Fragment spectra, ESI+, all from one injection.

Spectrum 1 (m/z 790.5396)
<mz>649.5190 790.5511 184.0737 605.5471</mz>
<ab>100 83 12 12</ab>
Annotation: Losses from the precursor: C2H8NO4P to 649.5190. Peaks explained: 605.5471 C39H73O4+, 184.0737 C5H15NO4P+. Ion formula probably C45H77NO8P+. Class: Glycerophospholipids. Retention time: 6.3 min.

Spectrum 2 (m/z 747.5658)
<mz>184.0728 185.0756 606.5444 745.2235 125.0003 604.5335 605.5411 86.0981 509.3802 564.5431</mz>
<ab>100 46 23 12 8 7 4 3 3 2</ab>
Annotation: Losses from the precursor: C2H8NO4P to 606.5444. Formula candidates: C40H80N2O8P+, score 0.18. Retention time: 6.9 min.

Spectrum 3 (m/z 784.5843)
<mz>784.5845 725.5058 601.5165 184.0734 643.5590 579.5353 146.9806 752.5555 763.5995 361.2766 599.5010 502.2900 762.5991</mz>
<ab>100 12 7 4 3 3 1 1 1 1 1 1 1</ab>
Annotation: Fragments: 752.5555 C41H80NNaO7P+, 725.5058 C39H75NaO8P+, 502.2900 C23H46NNaO7P+. Ion formula probably C42H84NNaO8P+. Class: Glycerophospholipids. Retention time: 7.1 min.

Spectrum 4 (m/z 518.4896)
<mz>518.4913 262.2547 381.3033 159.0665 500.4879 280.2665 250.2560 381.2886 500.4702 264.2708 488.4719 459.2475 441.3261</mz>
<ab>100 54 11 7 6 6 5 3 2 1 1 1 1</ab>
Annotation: Ion formula probably C34H64NO2+. This scan alone may not settle the call. Retention time: 6.3 min.

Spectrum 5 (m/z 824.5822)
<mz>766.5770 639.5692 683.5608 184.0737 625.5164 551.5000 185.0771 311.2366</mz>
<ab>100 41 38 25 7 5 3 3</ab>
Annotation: Losses from the precursor: C2H8NO4P to 683.5608. Fragments: 766.5770 C44H81NO7P+, 639.5692 C43H75O3+. Ion formula probably C46H83NO9P+. Retention time: 6.4 min.

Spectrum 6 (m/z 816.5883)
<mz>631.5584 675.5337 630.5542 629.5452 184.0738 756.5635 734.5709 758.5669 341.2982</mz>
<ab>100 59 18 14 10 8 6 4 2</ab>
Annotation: Ion formula probably C48H83NO7P+. This scan alone may not settle the call. Retention time: 6.4 min.

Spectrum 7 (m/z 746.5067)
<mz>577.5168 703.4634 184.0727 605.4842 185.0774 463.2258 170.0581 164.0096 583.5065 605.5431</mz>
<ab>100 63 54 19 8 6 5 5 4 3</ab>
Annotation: Losses from the precursor: C2H8NO4P to 605.4842. Ion formula probably C41H74NNaO7P+. Class: Glycerophospholipids. Retention time: 6.7 min.

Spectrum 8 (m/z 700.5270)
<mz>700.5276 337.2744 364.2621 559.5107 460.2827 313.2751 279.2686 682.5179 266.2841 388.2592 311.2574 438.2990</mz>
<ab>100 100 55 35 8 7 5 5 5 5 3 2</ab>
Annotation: Losses from the precursor: C2H8NO4P to 559.5107. Main product ions: 682.5179 C39H73NO6P+, 559.5107 C37H67O3+, 460.2827 C23H43NO6P+, 337.2744 C21H37O3+, 313.2751 C19H37O3+, 279.2686 C19H35O+. A weak lead: PE O-34:3, C39H74NO7P, [M+H]+. Retention time: 6.7 min.

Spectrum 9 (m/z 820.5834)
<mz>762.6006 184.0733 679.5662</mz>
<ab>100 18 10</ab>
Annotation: Ion formula probably C47H83NO8P+. This scan alone may not settle the call. Retention time: 7.0 min.

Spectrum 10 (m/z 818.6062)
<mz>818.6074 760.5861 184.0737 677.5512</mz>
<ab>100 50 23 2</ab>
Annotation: Ion formula probably C48H85NO7P+. This scan alone may not settle the call. Retention time: 6.5 min.

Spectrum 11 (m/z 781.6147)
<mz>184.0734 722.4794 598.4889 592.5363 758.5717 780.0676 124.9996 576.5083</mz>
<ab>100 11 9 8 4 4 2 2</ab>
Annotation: Probably SM 40:4;O2, C45H85N2O6P, as [M+H]+. Retention time: 6.2 min.

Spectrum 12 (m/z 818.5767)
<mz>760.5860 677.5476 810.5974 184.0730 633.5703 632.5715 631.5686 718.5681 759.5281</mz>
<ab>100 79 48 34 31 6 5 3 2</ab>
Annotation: Ion formula probably C47H81NO8P+. This scan alone may not settle the call. Retention time: 6.7 min.

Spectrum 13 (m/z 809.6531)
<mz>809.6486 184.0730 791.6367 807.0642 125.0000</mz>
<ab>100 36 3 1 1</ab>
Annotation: Likely formula C47H89N2O6P ([M+H]+, ion C47H90N2O6P+). Retention time: 6.8 min.

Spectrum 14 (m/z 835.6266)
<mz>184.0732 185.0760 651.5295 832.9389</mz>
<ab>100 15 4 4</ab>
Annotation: Likely formula C48H84NO7P ([M+NH4]+, ion C48H88N2O7P+). Retention time: 6.7 min.

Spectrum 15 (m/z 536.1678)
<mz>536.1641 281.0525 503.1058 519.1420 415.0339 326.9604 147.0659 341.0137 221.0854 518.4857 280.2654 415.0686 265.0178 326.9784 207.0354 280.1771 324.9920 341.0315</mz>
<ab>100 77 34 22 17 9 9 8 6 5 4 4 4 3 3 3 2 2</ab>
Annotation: Reads as siloxane background ion. Retention time: 6.9 min.

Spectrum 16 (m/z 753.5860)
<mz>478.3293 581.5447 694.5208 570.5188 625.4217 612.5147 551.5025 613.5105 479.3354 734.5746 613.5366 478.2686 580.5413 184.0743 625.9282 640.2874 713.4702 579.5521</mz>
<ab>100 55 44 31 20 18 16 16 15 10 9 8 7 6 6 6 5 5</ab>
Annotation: Probably SM 36:1;O2, C41H83N2O6P, as [M+Na]+. This scan alone may not settle the call. Retention time: 6.5 min.

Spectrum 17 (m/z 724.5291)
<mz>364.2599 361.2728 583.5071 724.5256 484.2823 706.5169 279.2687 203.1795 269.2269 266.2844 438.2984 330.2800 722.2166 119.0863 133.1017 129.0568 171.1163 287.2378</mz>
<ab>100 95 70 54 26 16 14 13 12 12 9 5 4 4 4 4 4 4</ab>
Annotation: Losses from the precursor: H2O to 706.5169, C2H8NO4P to 583.5071. Fragment formulas: 583.5071 C39H67O3+, 364.2599 C18H39NO4P+, 361.2728 C23H37O3+. A weak lead: PE O-36:5, C41H74NO7P, [M+H]+. Retention time: 6.6 min.

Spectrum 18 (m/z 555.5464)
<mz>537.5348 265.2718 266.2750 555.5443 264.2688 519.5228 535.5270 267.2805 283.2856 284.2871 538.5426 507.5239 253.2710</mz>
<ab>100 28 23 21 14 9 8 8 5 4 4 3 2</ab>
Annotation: Losses from the precursor: H2O to 537.5348. Formula candidates: C34H71N2O3+, score 0.93. If right, neutral C34H70N2O3, [M+H]+. Under C34H71N2O3+: main product ions: 537.5348 C34H69N2O2+, 519.5228 C34H67N2O+, 264.2688 C18H34N+. Retention time: 7.1 min.

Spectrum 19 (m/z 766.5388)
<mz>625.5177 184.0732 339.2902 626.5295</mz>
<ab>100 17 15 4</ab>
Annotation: Losses from the precursor: C2H8NO4P to 625.5177. Peaks explained: 626.5295 C37H73NO4P+, 339.2902 C21H39O3+, 184.0732 C5H15NO4P+. The ion is C43H77NO8P+. Retention time: 6.4 min.

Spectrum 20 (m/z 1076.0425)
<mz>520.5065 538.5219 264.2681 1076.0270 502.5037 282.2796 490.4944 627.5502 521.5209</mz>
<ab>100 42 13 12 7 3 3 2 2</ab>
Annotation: The ion is C68H135N2O6+. Some main peaks are unassigned, so the spectrum may be mixed. Retention time: 6.9 min.

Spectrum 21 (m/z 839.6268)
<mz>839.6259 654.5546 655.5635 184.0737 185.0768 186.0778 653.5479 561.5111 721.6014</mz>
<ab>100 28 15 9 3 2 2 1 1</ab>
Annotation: Ion formula probably C47H88N2O8P+. Retention time: 6.8 min.

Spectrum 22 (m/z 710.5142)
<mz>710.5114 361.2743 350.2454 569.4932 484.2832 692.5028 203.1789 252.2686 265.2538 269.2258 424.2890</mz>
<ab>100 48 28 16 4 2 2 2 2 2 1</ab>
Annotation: Losses from the precursor: C2H8NO4P to 569.4932. Fragment formulas: 569.4932 C38H65O3+, 484.2832 C25H43NO6P+, 361.2743 C23H37O3+. Ion formula probably C40H73NO7P+. Retention time: 6.3 min.

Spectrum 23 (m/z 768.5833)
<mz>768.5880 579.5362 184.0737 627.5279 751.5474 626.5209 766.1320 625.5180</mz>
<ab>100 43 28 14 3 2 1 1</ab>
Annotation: Ion formula probably C44H81NO7P+. What was isolated is the M+2 isotope of that ion. Retention time: 6.5 min.

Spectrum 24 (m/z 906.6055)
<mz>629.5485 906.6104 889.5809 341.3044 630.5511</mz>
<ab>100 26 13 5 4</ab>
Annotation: Losses from the precursor: NH3 to 889.5809. Main product ions: 889.5809 C47H86O13P+, 629.5485 C41H73O4+, 341.3044 C21H41O3+. A weak lead: PI 38:3, C47H85O13P, [M+NH4]+. Retention time: 6.4 min.

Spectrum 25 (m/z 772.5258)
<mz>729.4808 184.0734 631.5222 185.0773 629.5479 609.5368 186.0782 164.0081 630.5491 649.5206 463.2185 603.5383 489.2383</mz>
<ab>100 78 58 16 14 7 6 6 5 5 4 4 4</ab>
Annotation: Fragment formulas: 729.4808 C41H71NaO7P+, 609.5368 C38H74O3P+, 164.0081 C2H8NNaO4P+. Likely formula C43H76NO7P ([M+Na]+, ion C43H76NNaO7P+). Class: Glycerophospholipids. Retention time: 6.7 min.

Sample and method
Source: Mus musculus
Genotype: wild type
Treatment: BSA (control)
Method: QTOF positive mode
Material: macrophages
Data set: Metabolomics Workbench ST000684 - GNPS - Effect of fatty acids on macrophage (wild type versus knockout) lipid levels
